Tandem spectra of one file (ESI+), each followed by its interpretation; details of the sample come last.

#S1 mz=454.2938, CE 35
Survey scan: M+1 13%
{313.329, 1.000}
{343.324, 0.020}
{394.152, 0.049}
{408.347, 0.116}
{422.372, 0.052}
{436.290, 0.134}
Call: Ion formula probably C21H45NO7P+. This scan alone may not settle the call. RT = 4895 s

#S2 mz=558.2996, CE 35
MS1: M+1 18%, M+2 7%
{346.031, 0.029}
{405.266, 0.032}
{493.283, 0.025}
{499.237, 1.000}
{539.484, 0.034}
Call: Candidate ion formulas, none certain: C30H44N3O5S+ (score 0.12, explains 66%). RT = 4870 s

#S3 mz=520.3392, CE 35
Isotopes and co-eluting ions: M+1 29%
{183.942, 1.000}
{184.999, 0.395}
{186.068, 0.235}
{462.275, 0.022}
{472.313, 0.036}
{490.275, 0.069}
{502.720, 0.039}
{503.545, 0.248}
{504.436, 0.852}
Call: Ion formula probably C26H51NO7P+. This scan alone may not settle the call. Much of the strong signal is not assigned to this ion. RT = 4886 s

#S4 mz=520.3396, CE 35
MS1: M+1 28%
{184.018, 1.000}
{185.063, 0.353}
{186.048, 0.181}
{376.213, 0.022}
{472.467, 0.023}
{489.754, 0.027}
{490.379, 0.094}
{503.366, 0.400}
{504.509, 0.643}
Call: Ion formula probably C26H51NO7P+. This scan alone may not settle the call. Much of the strong signal is not assigned to this ion. RT = 4889 s

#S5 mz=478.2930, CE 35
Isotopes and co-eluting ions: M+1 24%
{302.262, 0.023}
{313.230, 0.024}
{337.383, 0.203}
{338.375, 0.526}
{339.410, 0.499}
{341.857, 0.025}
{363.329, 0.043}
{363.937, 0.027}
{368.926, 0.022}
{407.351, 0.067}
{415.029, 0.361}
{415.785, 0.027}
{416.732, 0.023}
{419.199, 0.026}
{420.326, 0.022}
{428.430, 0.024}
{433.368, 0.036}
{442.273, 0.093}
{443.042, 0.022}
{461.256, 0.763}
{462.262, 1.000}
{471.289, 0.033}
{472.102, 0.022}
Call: Ion formula probably C23H45NO7P+. This scan alone may not settle the call. RT = 4781 s

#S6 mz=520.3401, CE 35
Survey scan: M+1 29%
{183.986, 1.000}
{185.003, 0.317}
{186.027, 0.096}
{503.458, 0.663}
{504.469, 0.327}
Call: Ion formula probably C26H51NO7P+. This scan alone may not settle the call. RT = 4856 s

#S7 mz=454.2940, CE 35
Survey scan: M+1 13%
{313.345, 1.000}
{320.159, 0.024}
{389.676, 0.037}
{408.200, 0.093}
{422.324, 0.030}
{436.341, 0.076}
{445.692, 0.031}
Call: Ion formula probably C21H45NO7P+. This scan alone may not settle the call. Much of the strong signal is not assigned to this ion. RT = 4896 s

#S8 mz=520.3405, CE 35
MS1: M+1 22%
{184.043, 1.000}
{185.036, 0.222} C8H10O3P+
{327.120, 0.028}
{502.566, 0.188}
{503.454, 0.562}
Call: Ion formula probably C26H51NO7P+. This scan alone may not settle the call. RT = 4849 s

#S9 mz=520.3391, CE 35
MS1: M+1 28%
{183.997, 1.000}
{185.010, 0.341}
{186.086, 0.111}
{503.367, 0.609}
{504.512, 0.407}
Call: Ion formula probably C26H51NO7P+. This scan alone may not settle the call. Much of the strong signal is not assigned to this ion. RT = 4861 s

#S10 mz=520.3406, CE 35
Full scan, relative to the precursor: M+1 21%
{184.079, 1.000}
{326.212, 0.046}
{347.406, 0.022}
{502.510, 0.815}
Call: Ion formula probably C26H51NO7P+. This scan alone may not settle the call. Much of the strong signal is not assigned to this ion. RT = 4847 s

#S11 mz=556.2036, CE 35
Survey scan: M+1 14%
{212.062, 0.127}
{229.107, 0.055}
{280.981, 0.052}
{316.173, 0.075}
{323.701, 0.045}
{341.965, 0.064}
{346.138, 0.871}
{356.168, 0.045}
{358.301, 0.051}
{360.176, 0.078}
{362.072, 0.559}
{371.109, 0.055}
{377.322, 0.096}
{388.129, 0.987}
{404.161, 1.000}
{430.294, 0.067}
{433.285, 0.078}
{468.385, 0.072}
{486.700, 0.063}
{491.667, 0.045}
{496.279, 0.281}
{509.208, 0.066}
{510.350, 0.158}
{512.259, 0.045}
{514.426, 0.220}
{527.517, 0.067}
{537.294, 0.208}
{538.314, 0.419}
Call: Unassigned. RT = 4860 s

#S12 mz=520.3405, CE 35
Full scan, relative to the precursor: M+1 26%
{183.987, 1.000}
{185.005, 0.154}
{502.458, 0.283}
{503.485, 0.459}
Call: Ion formula probably C26H51NO7P+. This scan alone may not settle the call. RT = 4852 s

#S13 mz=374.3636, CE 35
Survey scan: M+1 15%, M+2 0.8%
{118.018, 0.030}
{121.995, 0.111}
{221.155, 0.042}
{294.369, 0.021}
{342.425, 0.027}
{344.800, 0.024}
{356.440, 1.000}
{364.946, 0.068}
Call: Ion formula probably C22H48NO3+. This scan alone may not settle the call. Much of the strong signal is not assigned to this ion. RT = 4800 s

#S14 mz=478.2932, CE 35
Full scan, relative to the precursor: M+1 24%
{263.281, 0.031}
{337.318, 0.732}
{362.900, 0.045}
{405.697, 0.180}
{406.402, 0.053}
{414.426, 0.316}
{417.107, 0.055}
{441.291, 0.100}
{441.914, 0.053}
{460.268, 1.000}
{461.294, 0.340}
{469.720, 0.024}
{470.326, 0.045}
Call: Ion formula probably C23H45NO7P+. This scan alone may not settle the call. Much of the strong signal is not assigned to this ion. RT = 4783 s

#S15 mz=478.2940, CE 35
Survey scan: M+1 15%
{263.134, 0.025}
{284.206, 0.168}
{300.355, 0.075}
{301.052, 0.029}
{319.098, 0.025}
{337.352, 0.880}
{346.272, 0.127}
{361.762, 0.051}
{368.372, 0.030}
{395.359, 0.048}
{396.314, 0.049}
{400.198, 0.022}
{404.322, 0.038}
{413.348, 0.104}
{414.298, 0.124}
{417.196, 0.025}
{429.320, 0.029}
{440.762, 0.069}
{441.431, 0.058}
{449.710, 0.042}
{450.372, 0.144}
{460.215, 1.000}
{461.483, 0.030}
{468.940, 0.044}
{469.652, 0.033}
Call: Ion formula probably C23H45NO7P+. This scan alone may not settle the call. Much of the strong signal is not assigned to this ion. RT = 4803 s

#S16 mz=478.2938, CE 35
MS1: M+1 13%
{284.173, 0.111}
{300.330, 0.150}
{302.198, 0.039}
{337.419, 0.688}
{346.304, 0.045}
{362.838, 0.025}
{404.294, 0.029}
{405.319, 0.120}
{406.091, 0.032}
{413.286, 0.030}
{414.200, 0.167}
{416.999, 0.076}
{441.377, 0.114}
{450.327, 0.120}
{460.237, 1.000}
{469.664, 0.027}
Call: Ion formula probably C23H45NO7P+. This scan alone may not settle the call. Much of the strong signal is not assigned to this ion. RT = 4799 s

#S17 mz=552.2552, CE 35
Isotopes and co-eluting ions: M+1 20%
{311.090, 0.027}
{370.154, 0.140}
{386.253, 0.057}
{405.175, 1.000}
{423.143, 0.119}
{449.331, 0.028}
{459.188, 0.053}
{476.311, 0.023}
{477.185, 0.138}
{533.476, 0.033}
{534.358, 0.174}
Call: Candidate ion formulas, none certain: C26H38N3O10+ (score 0.20, explains 68%). RT = 4808 s

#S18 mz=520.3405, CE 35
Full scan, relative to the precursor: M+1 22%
{184.000, 1.000} C3H7NO6P+
{502.421, 0.688}
Call: Ion formula probably C26H51NO7P+. This scan alone may not settle the call. RT = 4848 s

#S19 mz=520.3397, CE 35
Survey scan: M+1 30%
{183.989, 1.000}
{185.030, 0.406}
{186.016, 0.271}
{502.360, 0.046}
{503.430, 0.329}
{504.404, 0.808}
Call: Ion formula probably C26H51NO7P+. This scan alone may not settle the call. RT = 4859 s

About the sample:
Listed for the study as a whole: Petroselinum crispum, blank sample
Mass spectrometer: LTQ-FT (Thermo Fisher Scientific)
Sample: treatment: cultivation shelf grown, 34S labeled; cultivar: Paramount; tissue: root; organism: Petroselinum crispum
Project: LC-MS analysis of parsley
